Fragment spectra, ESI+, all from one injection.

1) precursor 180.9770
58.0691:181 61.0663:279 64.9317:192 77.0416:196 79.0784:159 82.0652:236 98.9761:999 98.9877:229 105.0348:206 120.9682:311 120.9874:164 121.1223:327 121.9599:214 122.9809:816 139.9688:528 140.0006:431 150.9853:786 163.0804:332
Likely inorganic or metal-containing ion. This scan alone may not settle the call. Estimated probability 0.77. Observed at 707 s.

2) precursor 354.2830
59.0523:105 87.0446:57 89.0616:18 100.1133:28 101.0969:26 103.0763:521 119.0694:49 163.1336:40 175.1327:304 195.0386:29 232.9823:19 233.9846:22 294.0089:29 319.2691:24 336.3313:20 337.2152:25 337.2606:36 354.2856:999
Tentatively CCCCOCCOCCOCOCCOCCOCCCC (C17H36O6, [M+NH4]+). Likely class: Organooxygen compounds. Estimated probability 0.60. Observed at 707 s.
Possible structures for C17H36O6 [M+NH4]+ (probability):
- CCCCOCCOCCOCOCCOCCOCCCC 0.60
- none of these 0.40
Fragment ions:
- 354.2856: precursor
- 337.2606: C17H37O6+ (NH3 lost)
- 175.1327: C9H19O3+
- 163.1336: C8H19O3+
- 103.0763: C5H11O2+
- 101.0969: C6H13O+
- 87.0446: C4H7O2+

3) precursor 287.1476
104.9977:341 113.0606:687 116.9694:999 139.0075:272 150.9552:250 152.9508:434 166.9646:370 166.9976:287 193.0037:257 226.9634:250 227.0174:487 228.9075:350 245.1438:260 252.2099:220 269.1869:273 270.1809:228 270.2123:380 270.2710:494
The ion is C14H23O6+. This ion alone may not settle the call. Observed at 709 s.

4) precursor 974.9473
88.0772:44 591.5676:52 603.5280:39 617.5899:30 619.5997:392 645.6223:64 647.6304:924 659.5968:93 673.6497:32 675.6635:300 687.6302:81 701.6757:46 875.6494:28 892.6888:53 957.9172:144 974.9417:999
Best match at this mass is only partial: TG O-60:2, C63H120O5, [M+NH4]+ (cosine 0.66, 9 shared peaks). Observed at 730 s.

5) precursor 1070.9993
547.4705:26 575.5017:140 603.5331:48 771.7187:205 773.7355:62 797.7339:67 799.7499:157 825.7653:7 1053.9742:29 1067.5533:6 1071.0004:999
Ion formula probably C69H132NO6+. Observed at 742 s.

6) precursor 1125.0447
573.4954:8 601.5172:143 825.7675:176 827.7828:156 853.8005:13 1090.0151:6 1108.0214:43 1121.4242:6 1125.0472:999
Ion formula probably C73H138NO6+. Observed at 774 s.
Fragment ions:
- 1125.0472: precursor
- 1108.0214: C73H135O6+ (NH3 lost)
- 853.8005: C57H105O4+
- 827.7828: C55H103O4+
- 825.7675: C55H101O4+

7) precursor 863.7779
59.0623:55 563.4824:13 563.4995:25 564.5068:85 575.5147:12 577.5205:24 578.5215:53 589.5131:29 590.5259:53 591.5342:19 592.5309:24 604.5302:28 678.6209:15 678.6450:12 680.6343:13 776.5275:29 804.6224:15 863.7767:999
Ion formula probably C53H103N2O6+. Estimated probability 0.75. Observed at 802 s.
Possible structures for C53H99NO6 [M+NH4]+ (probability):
- CN(C)CCCC(=O)OC(CCCCCCCCC=CCCCCCCCC(=O)OCC(C)(C)C)CCCCCCCCC=CCCCCCCCC(=O)OCC(C)(C)C 0.15
- CCCCCCCCCCCC=CCCOC(=O)CCCCCCCC(CCCCCCCC(=O)OCCC=CCCCCCCCCCCC)OC(=O)CCCN(C)C 0.06
- CCCCCOC(=O)CCCCCCCC=CCCCCCCCCC(CCCCCCCCC=CCCCCCCCC(=O)OCCCCC)OC(=O)CCCN(C)C 0.05
- CC(C)C(C)OC(=O)CCCCCCCC=CCCCCCCCCC(CCCCCCCCC=CCCCCCCCC(=O)OC(C)C(C)C)OC(=O)CCCN(C)C 0.04
- none of these 0.70
Fragment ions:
- 863.7767: precursor
- 678.6450: C43H84NO4+
- 604.5302: C38H70NO4+
- 592.5309: C37H70NO4+
- 589.5131: C33H69N2O6+
- 575.5147: C36H67N2O3+
- 563.4995: C31H67N2O6+
- 563.4824: C34H63N2O4+

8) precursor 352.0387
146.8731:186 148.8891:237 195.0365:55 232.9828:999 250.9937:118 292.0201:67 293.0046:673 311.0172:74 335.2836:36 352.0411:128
Formula candidates: C16H15ClNO4S+ (60% of fragment height). Observed at 952 s.

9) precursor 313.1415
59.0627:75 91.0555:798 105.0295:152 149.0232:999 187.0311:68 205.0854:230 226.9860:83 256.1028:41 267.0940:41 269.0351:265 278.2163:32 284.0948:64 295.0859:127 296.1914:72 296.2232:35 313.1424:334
Ion formula probably C19H21O4+. The call may need more than this one scan. Estimated probability 0.57. Observed at 960 s.
Possible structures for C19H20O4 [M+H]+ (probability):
- Benzyl butyl phthalate, CCCCOC(=O)c1ccccc1C(=O)OCc1ccccc1 0.48
- none of these 0.52
Fragment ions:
- 313.1424: precursor
- 205.0854: C12H13O3+
- 149.0232: C8H5O3+
- 91.0555: C7H7+

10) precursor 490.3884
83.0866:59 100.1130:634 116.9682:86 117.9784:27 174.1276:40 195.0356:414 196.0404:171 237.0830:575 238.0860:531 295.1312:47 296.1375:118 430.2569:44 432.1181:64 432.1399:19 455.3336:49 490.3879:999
Fragments with one fitting formula: 100.1130 C6H14N+, 83.0866 C6H11+. Observed at 988 s.

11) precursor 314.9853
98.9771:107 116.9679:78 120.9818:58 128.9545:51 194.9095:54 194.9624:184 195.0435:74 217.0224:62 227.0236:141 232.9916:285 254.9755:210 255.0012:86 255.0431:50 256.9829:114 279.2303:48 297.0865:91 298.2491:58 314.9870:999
Likely inorganic or metal-containing ion. This scan alone may not settle the call. Estimated probability 0.75. Observed at 1069 s.

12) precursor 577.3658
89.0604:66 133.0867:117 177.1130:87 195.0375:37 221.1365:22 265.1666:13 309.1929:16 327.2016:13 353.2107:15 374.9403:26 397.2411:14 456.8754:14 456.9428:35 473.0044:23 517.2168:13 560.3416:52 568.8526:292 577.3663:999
Losses from the precursor: NH3 to 560.3416. Fragments with one fitting formula: 89.0604 C4H9O2+. Commonly read as 89.0604 (polyethylene glycol unit), though other structures fit. Observed at 1079 s.

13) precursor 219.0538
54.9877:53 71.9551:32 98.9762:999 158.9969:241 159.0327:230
Likely metal adduct ion. Estimated probability 0.60. Observed at 1081 s.

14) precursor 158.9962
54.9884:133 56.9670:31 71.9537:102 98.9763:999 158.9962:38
Likely inorganic or metal-containing ion. Estimated probability 0.80. Observed at 1088 s.

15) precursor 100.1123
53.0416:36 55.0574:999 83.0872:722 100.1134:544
The ion is C6H14N+. Observed at 1091 s.

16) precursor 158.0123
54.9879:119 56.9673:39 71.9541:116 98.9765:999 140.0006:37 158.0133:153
Likely inorganic or metal-containing ion. Estimated probability 0.80. Observed at 1092 s.

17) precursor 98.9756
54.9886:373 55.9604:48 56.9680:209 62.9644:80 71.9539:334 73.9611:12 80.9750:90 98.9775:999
Likely inorganic or metal-containing ion. Estimated probability 0.80. Observed at 1097 s.

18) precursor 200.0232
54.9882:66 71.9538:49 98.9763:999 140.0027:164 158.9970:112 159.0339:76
Likely calcium adduct ion: CaC6H10NO4+. Estimated probability 0.80. Observed at 1097 s.

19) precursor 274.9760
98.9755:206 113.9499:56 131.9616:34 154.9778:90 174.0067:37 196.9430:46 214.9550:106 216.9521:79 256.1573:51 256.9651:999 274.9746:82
Likely inorganic or metal-containing ion. Estimated probability 0.80. Observed at 1098 s.

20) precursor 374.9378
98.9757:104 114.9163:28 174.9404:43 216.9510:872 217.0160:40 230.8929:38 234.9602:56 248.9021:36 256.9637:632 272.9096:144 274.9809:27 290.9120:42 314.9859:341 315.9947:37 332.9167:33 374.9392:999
Likely inorganic or metal-containing ion. Estimated probability 0.80. Observed at 1099 s.

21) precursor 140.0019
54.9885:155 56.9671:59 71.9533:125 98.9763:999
Likely inorganic or metal-containing ion. Estimated probability 0.80. Observed at 1101 s.

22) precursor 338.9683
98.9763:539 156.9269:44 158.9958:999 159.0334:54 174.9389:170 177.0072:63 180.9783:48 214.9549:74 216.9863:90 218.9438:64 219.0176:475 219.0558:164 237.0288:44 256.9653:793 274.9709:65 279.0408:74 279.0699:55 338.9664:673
Likely inorganic or metal-containing ion. Estimated probability 0.80. Observed at 1106 s.

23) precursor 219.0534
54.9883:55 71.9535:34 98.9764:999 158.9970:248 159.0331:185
Likely metal adduct ion. Estimated probability 0.60. Observed at 1108 s.

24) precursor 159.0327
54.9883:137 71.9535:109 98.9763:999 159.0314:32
Likely inorganic or metal-containing ion. Estimated probability 0.80. Observed at 1110 s.

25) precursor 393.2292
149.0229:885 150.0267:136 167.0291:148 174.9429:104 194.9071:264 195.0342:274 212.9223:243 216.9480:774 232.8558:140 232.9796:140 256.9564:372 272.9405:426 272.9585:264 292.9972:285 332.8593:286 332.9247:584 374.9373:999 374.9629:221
Ion formula probably C22H33O6+. Some main peaks are unassigned, so the spectrum may be mixed. Observed at 1112 s.

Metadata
Species: Mus musculus
Sample metadata: material: sciatic nerve; genotype: wild type; time: 36 weeks of age; method: QTOF positive mode; strain: BTBR; treatment: control diet
Data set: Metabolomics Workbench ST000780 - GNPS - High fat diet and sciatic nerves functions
